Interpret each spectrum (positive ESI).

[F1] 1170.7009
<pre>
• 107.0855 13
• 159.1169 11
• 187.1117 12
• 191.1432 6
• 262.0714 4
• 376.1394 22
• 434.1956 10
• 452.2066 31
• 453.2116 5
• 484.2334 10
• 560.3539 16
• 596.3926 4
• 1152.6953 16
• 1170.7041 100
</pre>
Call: Low-mass fragments fit 159.1169 C12H15+, 107.0855 C8H11+. RT 5.0 min.

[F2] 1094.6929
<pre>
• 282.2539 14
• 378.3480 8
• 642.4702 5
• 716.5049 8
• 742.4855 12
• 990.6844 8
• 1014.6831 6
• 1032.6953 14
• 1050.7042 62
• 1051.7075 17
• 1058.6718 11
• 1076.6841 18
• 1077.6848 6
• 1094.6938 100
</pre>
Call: Precursor loses H2O to 1076.6841, 2 H2O to 1058.6718, CO2 to 1050.7042. RT 5.0 min.

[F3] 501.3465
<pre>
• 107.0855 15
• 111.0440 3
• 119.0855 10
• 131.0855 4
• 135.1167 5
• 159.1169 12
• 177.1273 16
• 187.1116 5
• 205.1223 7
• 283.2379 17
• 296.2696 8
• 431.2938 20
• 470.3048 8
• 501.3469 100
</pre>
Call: Precursor loses CH5N to 470.3048. Low-mass fragments fit 159.1169 C12H15+, 135.1167 C10H15+, 131.0855 C10H11+, 119.0855 C9H11+, 107.0855 C8H11+. Ranked ion formulas (unconfirmed): C33H45N2O2+ (score 0.20, explains 91%). RT 5.0 min.

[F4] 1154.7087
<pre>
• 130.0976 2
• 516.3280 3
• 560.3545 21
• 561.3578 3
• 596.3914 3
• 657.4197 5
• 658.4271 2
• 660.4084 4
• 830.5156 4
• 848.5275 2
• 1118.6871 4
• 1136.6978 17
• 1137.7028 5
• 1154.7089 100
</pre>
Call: Ion C63H100N3O16+, likely [M+H]+ of C63H99N3O16; structure open. RT 5.0 min.
Peak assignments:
  m/z 1154.7089 C63H100N3O16+ (precursor)
  m/z 1136.6978 C63H98N3O15+
  m/z 1118.6871 C63H96N3O14+
  m/z 658.4271 C33H60N3O10+
  m/z 130.0976 C5H12N3O+

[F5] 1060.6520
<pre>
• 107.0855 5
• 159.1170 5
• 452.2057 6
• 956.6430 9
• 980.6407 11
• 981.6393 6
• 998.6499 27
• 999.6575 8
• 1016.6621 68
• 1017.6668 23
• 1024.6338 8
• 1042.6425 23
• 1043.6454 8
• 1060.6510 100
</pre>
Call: Precursor loses H2O to 1042.6425, 2 H2O to 1024.6338, CO2 to 1016.6621. Low-mass fragments fit 159.1170 C12H15+, 107.0855 C8H11+. RT 4.9 min.

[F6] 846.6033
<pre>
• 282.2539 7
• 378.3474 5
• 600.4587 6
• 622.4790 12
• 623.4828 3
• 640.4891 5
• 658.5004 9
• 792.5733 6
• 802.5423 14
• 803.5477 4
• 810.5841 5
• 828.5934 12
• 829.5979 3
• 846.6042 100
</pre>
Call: Precursor loses H2O to 828.5934, 2 H2O to 810.5841, 3 H2O to 792.5733. RT 5.0 min.

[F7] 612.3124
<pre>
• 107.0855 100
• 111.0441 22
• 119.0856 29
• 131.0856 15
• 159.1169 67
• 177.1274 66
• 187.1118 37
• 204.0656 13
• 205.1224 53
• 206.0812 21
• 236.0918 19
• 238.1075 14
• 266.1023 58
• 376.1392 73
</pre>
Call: Ion formula probably C29H46N3O11+. This ion alone may not settle the call. RT 5.0 min.
Peak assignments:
  m/z 376.1392 C19H22NO7+
  m/z 266.1023 C13H16NO5+
  m/z 238.1075 C12H16NO4+
  m/z 236.0918 C12H14NO4+
  m/z 206.0812 C11H12NO3+
  m/z 205.1224 C13H17O2+
  m/z 204.0656 C11H10NO3+
  m/z 187.1118 C13H15O+
  m/z 177.1274 C12H17O+
  m/z 159.1169 C12H15+
  m/z 131.0856 C10H11+
  m/z 119.0856 C9H11+
  m/z 111.0441 C6H7O2+
  m/z 107.0855 C8H11+

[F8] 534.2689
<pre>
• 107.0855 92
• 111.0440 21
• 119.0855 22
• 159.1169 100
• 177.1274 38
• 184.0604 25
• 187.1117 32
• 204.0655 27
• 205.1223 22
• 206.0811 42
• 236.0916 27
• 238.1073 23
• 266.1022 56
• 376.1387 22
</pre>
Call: Ion C28H40NO9+, likely [M+H]+ of C28H39NO9; structure open. RT 5.0 min.
Peak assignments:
  m/z 376.1387 C19H22NO7+
  m/z 266.1022 C13H16NO5+
  m/z 238.1073 C12H16NO4+
  m/z 236.0916 C12H14NO4+
  m/z 206.0811 C11H12NO3+
  m/z 205.1223 C13H17O2+
  m/z 204.0655 C11H10NO3+
  m/z 187.1117 C13H15O+
  m/z 184.0604 C8H10NO4+
  m/z 177.1274 C12H17O+
  m/z 159.1169 C12H15+
  m/z 119.0855 C9H11+
  m/z 111.0440 C6H7O2+
  m/z 107.0855 C8H11+

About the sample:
Organism: Streptomyces sp.
MS platform: Q Exactive
Material: culture extract
Medium: ISP-2 agar
Method: C18 reversed phase, positive mode DDA, Q Exactive
Time: 14 days
Extract: methanol
Data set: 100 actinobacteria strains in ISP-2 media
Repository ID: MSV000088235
